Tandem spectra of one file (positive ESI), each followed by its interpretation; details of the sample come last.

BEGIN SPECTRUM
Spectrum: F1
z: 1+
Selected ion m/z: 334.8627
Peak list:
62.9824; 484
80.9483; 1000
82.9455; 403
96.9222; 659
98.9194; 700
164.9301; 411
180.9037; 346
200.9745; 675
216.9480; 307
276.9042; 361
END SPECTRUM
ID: Likely inorganic or metal-containing ion. Confidence 0.65. Observed at 0.4 min.

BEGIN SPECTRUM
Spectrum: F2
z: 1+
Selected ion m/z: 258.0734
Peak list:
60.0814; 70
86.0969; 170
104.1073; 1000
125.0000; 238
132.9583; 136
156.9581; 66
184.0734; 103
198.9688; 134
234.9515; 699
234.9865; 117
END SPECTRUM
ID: [M+K]+ of C9H17NO5, probably pantothenic acid, CC(C)(CO)C(O)C(=O)NCCC(=O)O. This ion alone may not settle the call. Confidence 0.76. Observed at 0.8 min.
Assigned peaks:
- 184.0734 = C7H15KNO2+ loss of C2H2O3
- 125.0000 = C4H6KO2+
- 104.1073 = C5H14NO+
- 86.0969 = C5H12N+
- 60.0814 = C3H10N+

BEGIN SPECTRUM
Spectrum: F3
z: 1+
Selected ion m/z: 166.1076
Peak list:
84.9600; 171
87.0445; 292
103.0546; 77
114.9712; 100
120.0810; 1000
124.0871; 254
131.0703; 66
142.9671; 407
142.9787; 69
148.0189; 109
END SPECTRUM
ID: Tentative composition C6H16NO4+. The call may need more than this one scan. Much of the strong signal is not assigned to this ion. Observed at 2.6 min.

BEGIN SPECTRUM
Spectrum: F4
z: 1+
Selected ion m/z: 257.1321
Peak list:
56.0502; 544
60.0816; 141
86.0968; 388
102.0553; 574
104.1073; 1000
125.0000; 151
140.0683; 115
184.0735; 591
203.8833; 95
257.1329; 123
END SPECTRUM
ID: Fragments with one fitting formula: 104.1073 C5H14NO+, 102.0553 C4H8NO2+, 86.0968 C5H12N+, 60.0816 C3H10N+, 56.0502 C3H6N+. Commonly read as 104.1073 (choline), though other structures fit. Observed at 2.8 min.

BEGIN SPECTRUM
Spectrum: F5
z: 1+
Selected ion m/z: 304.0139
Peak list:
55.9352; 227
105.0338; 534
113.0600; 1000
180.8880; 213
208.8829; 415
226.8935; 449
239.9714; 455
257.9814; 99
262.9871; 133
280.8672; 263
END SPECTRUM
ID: Likely inorganic or metal-containing ion. Confidence 0.80. Observed at 3.5 min.

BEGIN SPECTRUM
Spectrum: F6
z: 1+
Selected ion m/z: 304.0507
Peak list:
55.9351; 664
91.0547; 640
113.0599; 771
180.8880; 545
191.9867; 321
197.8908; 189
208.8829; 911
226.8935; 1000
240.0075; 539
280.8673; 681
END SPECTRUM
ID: Likely inorganic or metal-containing ion. Confidence 0.65. Observed at 4.2 min.

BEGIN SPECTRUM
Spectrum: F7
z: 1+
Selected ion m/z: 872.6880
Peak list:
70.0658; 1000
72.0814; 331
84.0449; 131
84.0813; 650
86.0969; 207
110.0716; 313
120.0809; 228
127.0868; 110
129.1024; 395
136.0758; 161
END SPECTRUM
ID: Fragments with one fitting formula: 136.0758 C8H10NO+, 129.1024 C6H13N2O+, 127.0868 C6H11N2O+, 120.0809 C8H10N+, 110.0716 C5H8N3+, 86.0969 C5H12N+, 84.0813 C5H10N+, 84.0449 C4H6NO+, 72.0814 C4H10N+, 70.0658 C4H8N+. Commonly read as 136.0758 (tyrosine immonium), 120.0809 (phenylalanine immonium), 110.0716 (histidine immonium), though other structures fit. Observed at 4.5 min.

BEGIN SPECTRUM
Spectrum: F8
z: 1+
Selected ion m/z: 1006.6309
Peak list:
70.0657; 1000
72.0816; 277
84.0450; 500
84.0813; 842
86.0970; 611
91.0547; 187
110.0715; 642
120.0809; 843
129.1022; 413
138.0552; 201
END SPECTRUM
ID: Fragments with one fitting formula: 138.0552 C7H8NO2+, 120.0809 C8H10N+, 110.0715 C5H8N3+, 91.0547 C7H7+, 86.0970 C5H12N+, 84.0813 C5H10N+, 84.0450 C4H6NO+, 72.0816 C4H10N+, 70.0657 C4H8N+. Commonly read as 120.0809 (phenylalanine immonium), 110.0715 (histidine immonium), 91.0547 (benzyl or tropylium), though other structures fit. Observed at 5.0 min.

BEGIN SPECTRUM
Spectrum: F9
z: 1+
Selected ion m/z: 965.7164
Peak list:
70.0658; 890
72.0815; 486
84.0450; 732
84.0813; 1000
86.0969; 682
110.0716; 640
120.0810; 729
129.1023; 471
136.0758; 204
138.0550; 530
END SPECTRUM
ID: Fragments with one fitting formula: 136.0758 C8H10NO+, 120.0810 C8H10N+, 110.0716 C5H8N3+, 86.0969 C5H12N+, 84.0813 C5H10N+, 84.0450 C4H6NO+, 72.0815 C4H10N+, 70.0658 C4H8N+. Commonly read as 136.0758 (tyrosine immonium), 120.0810 (phenylalanine immonium), 110.0716 (histidine immonium), though other structures fit. Observed at 5.3 min.

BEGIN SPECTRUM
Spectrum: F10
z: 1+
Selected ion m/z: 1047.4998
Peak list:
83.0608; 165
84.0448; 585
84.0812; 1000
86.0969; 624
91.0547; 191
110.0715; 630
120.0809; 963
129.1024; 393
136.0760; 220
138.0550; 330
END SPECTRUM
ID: Fragments with one fitting formula: 136.0760 C8H10NO+, 129.1024 C6H13N2O+, 120.0809 C8H10N+, 110.0715 C5H8N3+, 91.0547 C7H7+, 86.0969 C5H12N+, 84.0812 C5H10N+, 84.0448 C4H6NO+, 83.0608 C4H7N2+. Commonly read as 136.0760 (tyrosine immonium), 120.0809 (phenylalanine immonium), 110.0715 (histidine immonium), though other structures fit. Observed at 5.5 min.

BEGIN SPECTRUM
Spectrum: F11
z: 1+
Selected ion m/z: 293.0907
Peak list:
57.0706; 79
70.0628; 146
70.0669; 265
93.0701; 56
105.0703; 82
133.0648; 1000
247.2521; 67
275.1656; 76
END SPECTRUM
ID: Fragments with one fitting formula: 105.0703 C8H9+, 93.0701 C7H9+, 57.0706 C4H9+. Observed at 5.7 min.

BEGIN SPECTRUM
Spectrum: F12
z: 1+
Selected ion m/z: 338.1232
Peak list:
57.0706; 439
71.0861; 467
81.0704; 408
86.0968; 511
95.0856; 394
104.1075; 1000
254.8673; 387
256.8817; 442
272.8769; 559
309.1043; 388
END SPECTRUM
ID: Fragments with one fitting formula: 104.1075 C5H14NO+, 95.0856 C7H11+, 86.0968 C5H12N+, 81.0704 C6H9+, 71.0861 C5H11+, 57.0706 C4H9+. Commonly read as 104.1075 (choline), though other structures fit. Observed at 6.6 min.

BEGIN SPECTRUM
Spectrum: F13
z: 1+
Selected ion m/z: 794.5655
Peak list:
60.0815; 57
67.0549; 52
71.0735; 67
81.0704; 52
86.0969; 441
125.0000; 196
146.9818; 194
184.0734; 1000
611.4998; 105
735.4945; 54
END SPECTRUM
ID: Tentative composition C45H81NO8P+. Observed at 8.6 min.
Assigned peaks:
- 184.0734 = C5H15NO4P+
- 125.0000 = C2H6O4P+
- 86.0969 = C5H12N+
- 81.0704 = C6H9+
- 67.0549 = C5H7+
- 60.0815 = C3H10N+

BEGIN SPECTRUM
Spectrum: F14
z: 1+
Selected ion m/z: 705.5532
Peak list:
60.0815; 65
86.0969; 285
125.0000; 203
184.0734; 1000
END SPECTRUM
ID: C38H78N2O7P+; most likely C38H77N2O7P as [M+H]+. No structure assigned. Confidence 0.73. Observed at 9.0 min.
Assigned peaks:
- 184.0734 = C5H15NO4P+
- 125.0000 = C2H6O4P+
- 86.0969 = C5H12N+
- 60.0815 = C3H10N+

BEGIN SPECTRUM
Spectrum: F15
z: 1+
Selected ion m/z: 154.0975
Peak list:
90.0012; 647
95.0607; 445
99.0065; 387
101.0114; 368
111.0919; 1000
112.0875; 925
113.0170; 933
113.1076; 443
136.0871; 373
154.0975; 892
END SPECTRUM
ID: C7H12N3O+; most likely C7H11N3O as [M+H]+. No structure assigned. Confidence 0.84. Observed at 9.6 min.
Assigned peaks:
- 154.0975 = C7H12N3O+ (precursor)
- 136.0871 = C7H10N3+ loss of H2O
- 112.0875 = C5H10N3+ loss of C2H2O
- 111.0919 = C6H11N2+ loss of HNCO
- 95.0607 = C5H7N2+ loss of C2H5NO
Candidates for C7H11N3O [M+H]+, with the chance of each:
- N-Acetylhistamine, CC(=O)NCCc1c[nH]cn1, p=0.36
- not listed, p=0.64

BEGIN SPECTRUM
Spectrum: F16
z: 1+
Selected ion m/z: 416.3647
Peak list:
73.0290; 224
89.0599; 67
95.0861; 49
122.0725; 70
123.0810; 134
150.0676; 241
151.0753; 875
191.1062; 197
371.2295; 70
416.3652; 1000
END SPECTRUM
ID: Fragments with one fitting formula: 123.0810 C8H11O+, 95.0861 C7H11+, 89.0599 C4H9O2+, 73.0290 C3H5O2+. Tentative formulas, best first: C24H51NO2P+ (score 0.15, explains 66%). Observed at 10.2 min.

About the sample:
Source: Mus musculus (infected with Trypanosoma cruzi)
Acquired on: Q Exactive
Health: acute Chagas disease
Extract: methanol (100%)
Method: polar C18, positive mode, Q Exactive
Latitude and longitude as deposited: 35.19 N, 97.44 W
Treatment: carnitine
Material: blood plasma
Project: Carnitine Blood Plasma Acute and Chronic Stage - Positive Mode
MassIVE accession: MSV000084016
